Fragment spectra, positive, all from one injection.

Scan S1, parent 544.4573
383.315; 39
355.284; 100
283.263; 6
155.143; 54 C10H19O+
137.133; 8 C10H17+
127.112; 37 C8H15O+
109.102; 11 C8H13+
95.086; 24 C7H11+
85.102; 20 C6H13+
83.086; 5 C6H11+
81.071; 21 C6H9+
71.086; 25 C5H11+
67.055; 8 C5H7+
57.071; 50 C4H9+
-> The ion is C31H62NO6+. Estimated probability 1.00. Retention time: 25.1 min.

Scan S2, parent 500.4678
147.065; 20 C6H11O4+
129.055; 87 C6H9O3+
114.893; 16
112.896; 10
111.045; 100 C6H7O2+
101.060; 77 C5H9O2+
85.102; 9 C6H13+
83.086; 11 C6H11+
83.050; 10 C5H7O+
81.071; 10 C6H9+
71.086; 12 C5H11+
67.947; 13
57.071; 17 C4H9+
55.055; 9 C4H7+
-> C30H62NO4+; most likely C30H58O4 as [M+NH4]+. No structure assigned. Likely class: Fatty Acyls. Estimated probability 0.78. Retention time: 25.2 min.
Chance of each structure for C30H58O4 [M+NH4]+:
22% 6-oxo-6-tetracosoxyhexanoic acid, CCCCCCCCCCCCCCCCCCCCCCCCOC(=O)CCCCC(=O)O
6% didodecyl hexanedioate, CCCCCCCCCCCCOC(=O)CCCCC(=O)OCCCCCCCCCCCC
6% 6-O-hexadecyl 1-O-octyl hexanedioate, CCCCCCCCCCCCCCCCOC(=O)CCCCC(=O)OCCCCCCCC
5% 6-O-tridecyl 1-O-undecyl hexanedioate, CCCCCCCCCCCCCOC(=O)CCCCC(=O)OCCCCCCCCCCC
5% 6-O-(8-methylnonyl) 1-O-tetradecyl hexanedioate, CCCCCCCCCCCCCCOC(=O)CCCCC(=O)OCCCCCCCC(C)C
56% something else

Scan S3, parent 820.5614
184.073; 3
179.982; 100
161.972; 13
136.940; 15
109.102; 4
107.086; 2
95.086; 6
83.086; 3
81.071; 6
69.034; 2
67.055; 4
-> Fragments with one fitting formula: 95.086 C7H11+, 81.071 C6H9+. Retention time: 25.4 min.

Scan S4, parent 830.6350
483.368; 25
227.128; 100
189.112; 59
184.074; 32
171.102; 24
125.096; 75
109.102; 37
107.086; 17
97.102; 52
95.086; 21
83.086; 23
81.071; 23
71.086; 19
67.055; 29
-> Fragments with one fitting formula: 125.096 C8H13O+, 109.102 C8H13+, 107.086 C8H11+, 97.102 C7H13+, 95.086 C7H11+, 83.086 C6H11+, 81.071 C6H9+, 71.086 C5H11+, 67.055 C5H7+. Retention time: 24.9 min.

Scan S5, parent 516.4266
355.284; 100
327.253; 63
269.248; 6 C17H33O2+
255.232; 6 C16H31O2+
155.143; 29 C10H19O+
137.133; 5 C10H17+
127.112; 92 C8H15O+
109.102; 16 C8H13+
95.086; 16 C7H11+
85.102; 10 C6H13+
81.070; 15 C6H9+
71.086; 16 C5H11+
67.055; 11 C5H7+
57.071; 64 C4H9+
-> The ion is C29H58NO6+. Likely class: Glycerolipids. Estimated probability 1.00. Retention time: 25.0 min.

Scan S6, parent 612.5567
577.520; 98 C37H69O4+
341.305; 82
339.289; 49
313.274; 65
311.258; 64
123.117; 50 C9H15+
112.896; 100
97.102; 83 C7H13+
95.086; 70 C7H11+
83.086; 56 C6H11+
81.071; 66 C6H9+
71.086; 50 C5H11+
69.071; 64 C5H9+
57.071; 63 C4H9+
-> The ion is C37H74NO5+. Likely class: Glycerolipids. Estimated probability 1.00. Retention time: 25.5 min.

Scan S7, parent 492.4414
205.122; 3
167.070; 8 C9H11O3+
163.112; 13 C11H15O+
149.060; 64 C9H9O2+
121.065; 4
112.896; 5
107.050; 100 C7H7O+
101.060; 2
85.102; 5 C6H13+
71.086; 8 C5H11+
57.071; 10 C4H9+
-> Tentatively octadecyl 3-(3-tert-butyl-4-hydroxyphenyl)propanoate, CCCCCCCCCCCCCCCCCCOC(=O)CCc1ccc(O)c(C(C)(C)C)c1 or a related isomer (C31H54O3, [M+NH4]+). Likely class: Fatty Acyls. Estimated probability 0.69. Retention time: 25.2 min.
Chance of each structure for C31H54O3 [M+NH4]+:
69% octadecyl 3-(3-tert-butyl-4-hydroxyphenyl)propanoate, CCCCCCCCCCCCCCCCCCOC(=O)CCc1ccc(O)c(C(C)(C)C)c1
4% tetradecyl 3-(3,5-ditert-butyl-4-hydroxyphenyl)propanoate, CCCCCCCCCCCCCCOC(=O)CCc1cc(C(C)(C)C)c(O)c(C(C)(C)C)c1
27% something else

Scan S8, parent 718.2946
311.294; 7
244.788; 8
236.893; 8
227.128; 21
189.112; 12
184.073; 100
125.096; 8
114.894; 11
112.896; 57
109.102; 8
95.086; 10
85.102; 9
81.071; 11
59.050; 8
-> Fragments with one fitting formula: 125.096 C8H13O+, 109.102 C8H13+, 95.086 C7H11+, 85.102 C6H13+, 81.071 C6H9+. Retention time: 25.1 min.

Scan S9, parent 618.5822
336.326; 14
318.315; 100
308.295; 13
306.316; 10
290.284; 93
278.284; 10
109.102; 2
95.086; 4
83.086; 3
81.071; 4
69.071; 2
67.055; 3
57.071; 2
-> The ion is C40H76NO3+. Retention time: 24.9 min.

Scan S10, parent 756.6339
551.503; 32
483.368; 55
392.292; 31
365.305; 72
294.315; 29
227.128; 100 C12H19O4+
189.112; 42 C9H17O4+
125.096; 36 C8H13O+
109.102; 37 C8H13+
97.102; 39 C7H13+
95.086; 55 C7H11+
83.086; 36 C6H11+
81.070; 46 C6H9+
69.071; 26 C5H9+
-> Best ion formula, uncertain: C44H86NO8+. Retention time: 25.5 min.

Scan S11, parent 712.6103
523.472; 52 C33H63O4+
467.373; 67
453.358; 29 C27H49O5+
439.342; 97
173.117; 28 C9H17O3+
155.107; 23 C9H15O2+
109.102; 100 C8H13+
95.086; 95 C7H11+
85.102; 25 C6H13+
83.086; 27 C6H11+
81.071; 38 C6H9+
71.086; 40 C5H11+
67.055; 36 C5H7+
57.071; 41 C4H9+
-> Best ion formula, uncertain: C42H82NO7+. Retention time: 25.3 min.

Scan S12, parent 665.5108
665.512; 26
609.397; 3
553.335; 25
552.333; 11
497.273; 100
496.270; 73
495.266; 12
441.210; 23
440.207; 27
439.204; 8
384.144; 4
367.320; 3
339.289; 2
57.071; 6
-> Best ion formula, uncertain: C41H70NaO5+. This ion alone may not settle the call. Much of the strong signal is not assigned to this ion. Retention time: 25.0 min.

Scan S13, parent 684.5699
551.504; 36
537.488; 60
439.342; 36
425.326; 63
411.311; 100
109.102; 61 C8H13+
97.102; 34 C7H13+
95.086; 100 C7H11+
85.102; 40 C6H13+
83.086; 44 C6H11+
81.071; 62 C6H9+
71.086; 68 C5H11+
67.055; 72 C5H7+
57.071; 58 C4H9+
-> Best ion formula, uncertain: C42H79KNO3+. This ion alone may not settle the call. Estimated probability 0.86. Retention time: 25.4 min.

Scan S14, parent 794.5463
307.299; 7
184.074; 5
179.982; 100 C2H8KNO4P+
161.972; 11 C2H6KNO3P+
136.940; 17
135.117; 3
121.102; 3
109.102; 3
97.065; 3
95.086; 5 C7H11+
83.086; 2
81.071; 4
67.055; 3
57.071; 3
-> Likely the lipid PE O-38:3 (C43H82NO7P, [M+K]+). This ion alone may not settle the call. Estimated probability 0.74. Retention time: 25.4 min.

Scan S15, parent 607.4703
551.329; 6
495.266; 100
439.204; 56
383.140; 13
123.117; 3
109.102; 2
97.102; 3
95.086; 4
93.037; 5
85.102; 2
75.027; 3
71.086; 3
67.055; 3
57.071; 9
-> The ion is C35H68KO5+. This ion alone may not settle the call. Much of the strong signal is not assigned to this ion. Retention time: 25.3 min.

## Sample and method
Organism listed for the study: Bathymodiolus antarcticus|1684310
MS platform: Q Exactive
Preparation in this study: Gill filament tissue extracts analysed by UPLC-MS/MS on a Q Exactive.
Material: gill filament
Study: MetaboLights MTBLS746 - GNPS Spatial metabolomics of in situ, host-microbe interactions (UPLC-MS/MS assay)
